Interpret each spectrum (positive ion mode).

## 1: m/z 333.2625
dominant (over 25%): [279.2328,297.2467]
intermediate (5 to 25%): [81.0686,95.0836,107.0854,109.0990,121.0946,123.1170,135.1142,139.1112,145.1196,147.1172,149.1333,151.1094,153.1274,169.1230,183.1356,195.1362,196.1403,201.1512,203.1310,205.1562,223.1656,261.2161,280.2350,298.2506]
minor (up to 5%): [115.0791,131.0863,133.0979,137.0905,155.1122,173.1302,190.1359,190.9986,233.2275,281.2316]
Best ion formula, uncertain: C18H37O5+. This scan alone may not settle the call. tR 4.8 min.

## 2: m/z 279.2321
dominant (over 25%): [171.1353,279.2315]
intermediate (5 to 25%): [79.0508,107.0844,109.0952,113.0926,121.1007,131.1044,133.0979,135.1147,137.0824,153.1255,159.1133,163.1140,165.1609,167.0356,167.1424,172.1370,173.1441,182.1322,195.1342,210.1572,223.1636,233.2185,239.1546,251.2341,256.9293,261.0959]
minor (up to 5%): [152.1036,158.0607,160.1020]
Fragments: 167.1424 C11H19O+, 121.1007 C9H13+, 107.0844 C8H11+. Best ion formula, uncertain: C18H31O2+. tR 4.7 min.

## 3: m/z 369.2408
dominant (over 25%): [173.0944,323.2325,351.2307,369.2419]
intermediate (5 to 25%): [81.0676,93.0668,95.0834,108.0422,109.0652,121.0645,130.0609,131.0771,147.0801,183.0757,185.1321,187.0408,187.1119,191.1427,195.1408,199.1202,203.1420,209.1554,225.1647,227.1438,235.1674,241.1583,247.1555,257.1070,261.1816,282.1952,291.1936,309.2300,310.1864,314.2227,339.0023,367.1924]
Best ion formula, uncertain: C24H33O3+. This scan alone may not settle the call. tR 4.7 min.

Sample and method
Species: Homo sapiens
Acquired on: maXis impact HD
Sample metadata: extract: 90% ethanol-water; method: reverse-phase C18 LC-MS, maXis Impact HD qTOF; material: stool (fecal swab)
Study: American Gut Phase 1 - Metabolomics
